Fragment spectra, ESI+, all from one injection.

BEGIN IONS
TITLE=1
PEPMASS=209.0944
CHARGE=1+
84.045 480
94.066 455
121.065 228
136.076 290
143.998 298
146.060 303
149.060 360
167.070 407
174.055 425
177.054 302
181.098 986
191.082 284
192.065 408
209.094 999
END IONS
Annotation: Fragments with one fitting formula: 121.065 C8H9O+, 94.066 C6H8N+, 84.045 C4H6NO+. Formula: undetermined. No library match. tR 0.5 min.

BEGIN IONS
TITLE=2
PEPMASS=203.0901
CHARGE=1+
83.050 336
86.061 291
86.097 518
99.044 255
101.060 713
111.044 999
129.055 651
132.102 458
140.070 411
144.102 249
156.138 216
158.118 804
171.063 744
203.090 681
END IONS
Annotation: Fragments with one fitting formula: 111.044 C6H7O2+, 101.060 C5H9O2+, 99.044 C5H7O2+, 86.061 C4H8NO+, 83.050 C5H7O+. Formula: undetermined. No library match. tR 0.5 min.

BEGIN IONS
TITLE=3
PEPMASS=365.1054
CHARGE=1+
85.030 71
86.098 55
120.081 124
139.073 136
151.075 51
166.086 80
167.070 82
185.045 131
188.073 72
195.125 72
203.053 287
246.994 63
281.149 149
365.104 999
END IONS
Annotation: Losses from the precursor: C6H10O5 to 203.053. Fragments with one fitting formula: 120.081 C8H10N+. Formula: undetermined. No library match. tR 0.6 min.

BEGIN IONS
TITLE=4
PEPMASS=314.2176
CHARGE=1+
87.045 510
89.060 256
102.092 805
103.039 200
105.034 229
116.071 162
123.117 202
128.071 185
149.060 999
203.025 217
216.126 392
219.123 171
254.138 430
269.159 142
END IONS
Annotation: Tentative composition C13H32NO7+. This spectrum alone may not be enough to confirm it. Confidence 0.66. tR 0.7 min.
Peaks: 269.159 C11H25O7+ loss of C2H7N; 219.123 C10H19O5+ loss of C3H13NO2; 149.060 C9H9O2+; 123.117 C9H15+; 105.034 C7H5O+; 103.039 C4H7O3+; 89.060 C4H9O2+; 87.045 C4H7O2+

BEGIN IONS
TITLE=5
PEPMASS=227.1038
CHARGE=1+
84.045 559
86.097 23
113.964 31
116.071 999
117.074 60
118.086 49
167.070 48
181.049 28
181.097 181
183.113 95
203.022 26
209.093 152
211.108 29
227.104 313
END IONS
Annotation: Tentative composition C10H15N2O4+. Likely class: Carboxylic acids and derivatives. A better scan would help confirm this. Confidence 0.89. tR 0.7 min.
Peaks: 227.104 C10H15N2O4+ (precursor); 209.093 C10H13N2O3+ loss of H2O; 183.113 C9H15N2O2+ loss of CO2; 181.097 C9H13N2O2+ loss of CH2O2; 167.070 C9H11O3+ loss of CH4N2O; 118.086 C5H12NO2+; 116.071 C5H10NO2+; 84.045 C4H6NO+

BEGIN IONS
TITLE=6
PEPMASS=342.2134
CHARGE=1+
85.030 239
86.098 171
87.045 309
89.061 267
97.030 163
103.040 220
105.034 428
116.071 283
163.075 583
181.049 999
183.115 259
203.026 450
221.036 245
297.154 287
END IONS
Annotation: Fragments with one fitting formula: 116.071 C5H10NO2+, 87.045 C4H7O2+. Formula: undetermined. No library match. tR 0.7 min.

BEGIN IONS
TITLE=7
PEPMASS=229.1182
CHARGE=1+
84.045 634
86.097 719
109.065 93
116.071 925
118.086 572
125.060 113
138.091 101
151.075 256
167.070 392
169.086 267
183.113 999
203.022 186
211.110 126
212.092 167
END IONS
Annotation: Tentatively Pyroglutamylvaline, CC(C)C(NC(=O)C1CCC(=O)N1)C(=O)O or a related isomer (C10H16N2O4, [M+H]+). Likely class: Carboxylic acids and derivatives. Confidence 0.57. tR 0.8 min.
Ranked candidates for C10H16N2O4 [M+H]+: 0.57 Pyroglutamylvaline, CC(C)C(NC(=O)C1CCC(=O)N1)C(=O)O; 0.04 3-(3,6-dioxo-5-propan-2-ylpiperazin-2-yl)propanoic acid, CC(C)C1NC(=O)C(CCC(=O)O)NC1=O; 0.39 something else
Peaks: 212.092 C10H14NO4+ loss of NH3; 183.113 C9H15N2O2+ loss of CH2O2; 169.086 C9H13O3+ loss of CH4N2O; 167.070 C9H11O3+ loss of CH6N2O; 151.075 C9H11O2+ loss of CH6N2O2; 138.091 C8H12NO+ loss of C2H5NO3; 125.060 C7H9O2+; 118.086 C5H12NO2+; 116.071 C5H10NO2+; 109.065 C7H9O+; 86.097 C5H12N+; 84.045 C4H6NO+

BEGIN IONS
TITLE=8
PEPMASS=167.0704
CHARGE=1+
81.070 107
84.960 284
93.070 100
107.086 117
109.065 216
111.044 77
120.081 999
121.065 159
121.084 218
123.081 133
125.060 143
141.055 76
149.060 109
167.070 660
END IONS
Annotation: Losses from the precursor: H2O to 149.060, C2H2O to 125.060, CO2 to 123.081, CH2O2 to 121.065. Fragments with one fitting formula: 125.060 C7H9O2+, 123.081 C8H11O+, 121.065 C8H9O+, 111.044 C6H7O2+, 109.065 C7H9O+, 107.086 C8H11+, 93.070 C7H9+, 81.070 C6H9+. Formula: undetermined. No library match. tR 0.8 min.

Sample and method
Source given for the study: environmental samples
Mass spectrometer: Q-Exactive
Preparation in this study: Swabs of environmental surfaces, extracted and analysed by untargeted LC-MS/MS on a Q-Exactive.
Sample: setting: human habitat; material: environmental swab
Title: MS Human Habitat Group 2
Keywords: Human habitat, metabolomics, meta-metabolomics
